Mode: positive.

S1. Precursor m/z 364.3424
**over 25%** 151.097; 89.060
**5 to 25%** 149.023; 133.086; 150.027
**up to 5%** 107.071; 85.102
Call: Tentatively 2-[2-(2-tetradecoxyethoxy)ethoxy]ethanol, CCCCCCCCCCCCCCOCCOCCOCCO or a related isomer (C20H42O4, [M+NH4]+). Class: Organooxygen compounds. (p = 0.60). Observed at 6.6 min.
Peak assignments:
  151.097 = C6H15O4+
  107.071 = C4H11O3+
  85.102 = C6H13+
Ranked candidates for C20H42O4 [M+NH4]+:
  2-[2-(2-tetradecoxyethoxy)ethoxy]ethanol, CCCCCCCCCCCCCCOCCOCCOCCO: 0.60
  other: 0.40

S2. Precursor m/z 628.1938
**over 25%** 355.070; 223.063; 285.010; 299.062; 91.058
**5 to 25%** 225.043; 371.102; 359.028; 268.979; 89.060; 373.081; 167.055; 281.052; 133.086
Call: Likely siloxane background ion. (p = 0.95). Observed at 6.6 min.

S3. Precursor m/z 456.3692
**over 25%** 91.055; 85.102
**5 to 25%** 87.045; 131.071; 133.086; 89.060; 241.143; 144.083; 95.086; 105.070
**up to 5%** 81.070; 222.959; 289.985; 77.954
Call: Ranked ion formulas (unconfirmed): C26H50NO5+, score 0.56. The first would be C26H49NO5 as [M+H]+. Under C26H50NO5+: peaks explained: 241.143 C13H21O4+, 131.071 C6H11O3+, 105.070 C8H9+, 95.086 C7H11+, 91.055 C7H7+, 87.045 C4H7O2+, 85.102 C6H13+, 81.070 C6H9+. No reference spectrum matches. Observed at 6.6 min.

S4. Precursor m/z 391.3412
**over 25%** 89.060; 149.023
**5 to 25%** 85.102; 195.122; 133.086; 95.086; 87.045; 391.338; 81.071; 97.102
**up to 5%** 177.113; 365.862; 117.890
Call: Tentatively 2-[2-[2-(2-tetradecoxyethoxy)ethoxy]ethoxy]ethanol, CCCCCCCCCCCCCCOCCOCCOCCOCCO or a related isomer (C22H46O5, [M+H]+). Class: Organooxygen compounds. (p = 0.69). Observed at 6.6 min.
Peak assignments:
  195.122 = C8H19O5+
  97.102 = C7H13+
  95.086 = C7H11+
  87.045 = C4H7O2+
  85.102 = C6H13+
  81.071 = C6H9+
Ranked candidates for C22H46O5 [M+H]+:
  2-[2-[2-(2-tetradecoxyethoxy)ethoxy]ethoxy]ethanol, CCCCCCCCCCCCCCOCCOCCOCCOCCO: 0.69
  other: 0.31

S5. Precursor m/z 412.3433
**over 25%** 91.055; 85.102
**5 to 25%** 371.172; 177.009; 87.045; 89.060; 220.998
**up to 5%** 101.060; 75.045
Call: Low-mass fragments fit 91.055 C7H7+, 89.060 C4H9O2+, 87.045 C4H7O2+, 85.102 C6H13+. Possible markers: 91.055 (benzyl or tropylium). No formula scored well. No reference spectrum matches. Observed at 6.7 min.

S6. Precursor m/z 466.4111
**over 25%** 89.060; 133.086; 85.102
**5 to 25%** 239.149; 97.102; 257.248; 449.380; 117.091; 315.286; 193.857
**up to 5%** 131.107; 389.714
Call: Tentatively CCCCCCCCCCCCCCCOCCOCCOCCOCCOCCO or a related isomer (C25H52O6, [M+NH4]+). Class: Organooxygen compounds. (p = 0.51). Observed at 6.8 min.
Peak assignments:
  239.149 = C10H23O6+
  131.107 = C7H15O2+
  117.091 = C6H13O2+
  97.102 = C7H13+
  85.102 = C6H13+
Ranked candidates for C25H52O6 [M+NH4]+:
  CCCCCCCCCCCCCCCOCCOCCOCCOCCOCCO: 0.51
  other: 0.49

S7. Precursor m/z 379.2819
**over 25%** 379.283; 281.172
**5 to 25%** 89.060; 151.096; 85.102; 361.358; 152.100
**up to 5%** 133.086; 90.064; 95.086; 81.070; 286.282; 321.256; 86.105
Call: Ion C21H40NaO4+, likely [M+Na]+ of C21H40O4; structure open. Observed at 6.8 min.

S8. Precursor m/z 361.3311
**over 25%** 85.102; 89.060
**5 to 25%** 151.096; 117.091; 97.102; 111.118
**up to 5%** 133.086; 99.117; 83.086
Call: Likely 2-[2-(2-pentadecoxyethoxy)ethoxy]ethanol, CCCCCCCCCCCCCCCOCCOCCOCCO or a close isomer (C21H44O4, [M+H]+). Class: Organooxygen compounds. (p = 0.71). Observed at 6.8 min.
Peak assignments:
  151.096 = C6H15O4+
  117.091 = C6H13O2+
  111.118 = C8H15+
  99.117 = C7H15+
  97.102 = C7H13+
  85.102 = C6H13+
  83.086 = C6H11+
Ranked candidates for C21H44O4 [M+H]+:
  2-[2-(2-pentadecoxyethoxy)ethoxy]ethanol, CCCCCCCCCCCCCCCOCCOCCOCCO: 0.71
  other: 0.29

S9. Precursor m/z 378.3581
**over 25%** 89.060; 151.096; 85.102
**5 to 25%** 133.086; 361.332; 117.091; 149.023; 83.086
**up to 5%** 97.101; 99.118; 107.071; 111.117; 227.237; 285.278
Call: Tentatively 2-[2-(2-pentadecoxyethoxy)ethoxy]ethanol, CCCCCCCCCCCCCCCOCCOCCOCCO or a related isomer (C21H44O4, [M+NH4]+). Class: Organooxygen compounds. (p = 0.65). Observed at 6.8 min.
Peak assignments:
  361.332 = C21H45O4+ loss of NH3
  151.096 = C6H15O4+
  117.091 = C6H13O2+
  99.118 = C7H15+
  97.101 = C7H13+
  85.102 = C6H13+
  83.086 = C6H11+
Ranked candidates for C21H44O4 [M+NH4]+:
  2-[2-(2-pentadecoxyethoxy)ethoxy]ethanol, CCCCCCCCCCCCCCCOCCOCCOCCO: 0.65
  other: 0.35

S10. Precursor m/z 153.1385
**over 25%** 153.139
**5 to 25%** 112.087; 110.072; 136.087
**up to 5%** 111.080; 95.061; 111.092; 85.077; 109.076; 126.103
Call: Tentative composition C9H17N2+. This spectrum alone may not be enough to confirm it. Observed at 6.8 min.

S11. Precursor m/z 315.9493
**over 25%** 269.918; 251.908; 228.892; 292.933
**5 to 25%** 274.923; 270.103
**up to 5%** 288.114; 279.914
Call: Likely inorganic or metal-containing ion. (p = 0.80). Observed at 6.8 min.

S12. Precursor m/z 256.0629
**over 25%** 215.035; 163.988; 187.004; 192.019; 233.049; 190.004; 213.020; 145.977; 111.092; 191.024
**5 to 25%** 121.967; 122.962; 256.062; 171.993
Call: Reads as iron adduct ion (FeC8H16N4O2+). (p = 0.85). Observed at 6.8 min.

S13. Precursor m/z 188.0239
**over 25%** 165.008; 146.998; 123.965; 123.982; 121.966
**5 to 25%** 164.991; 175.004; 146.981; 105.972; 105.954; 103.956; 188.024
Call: Reads as iron adduct ion (FeC5H12N2O2+). (p = 0.81). Observed at 6.9 min.

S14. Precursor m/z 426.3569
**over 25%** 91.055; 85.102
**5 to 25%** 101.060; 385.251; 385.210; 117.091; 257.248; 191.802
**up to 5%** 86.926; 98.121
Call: Tentative composition C25H48NO4+. (p = 0.65). Observed at 6.9 min.
Peak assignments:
  257.248 = C16H33O2+
  117.091 = C6H13O2+
  101.060 = C5H9O2+
  91.055 = C7H7+
  85.102 = C6H13+

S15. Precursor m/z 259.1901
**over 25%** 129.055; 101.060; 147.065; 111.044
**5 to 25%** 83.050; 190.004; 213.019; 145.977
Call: Likely Mono(2-ethylhexyl) adipate, CCCCC(CC)COC(=O)CCCCC(=O)O or a close isomer (C14H26O4, [M+H]+). Class: Fatty Acyls. (p = 0.81). Observed at 6.9 min.
Peak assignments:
  147.065 = C6H11O4+
  129.055 = C6H9O3+
  111.044 = C6H7O2+
  101.060 = C5H9O2+
  83.050 = C5H7O+
Ranked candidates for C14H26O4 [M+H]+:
  Mono(2-ethylhexyl) adipate, CCCCC(CC)COC(=O)CCCCC(=O)O: 0.40
  Diisobutyl adipate, CC(C)COC(=O)CCCCC(=O)OCC(C)C: 0.04
  other: 0.56

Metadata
Acquired on: Q Exactive
Preparation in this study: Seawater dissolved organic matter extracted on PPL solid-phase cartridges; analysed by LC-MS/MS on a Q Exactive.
Run type: pooled QC
Dataset: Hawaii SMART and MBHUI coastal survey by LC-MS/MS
Keywords: DOM, Hawaii, Non-targeted LC-MS/MS
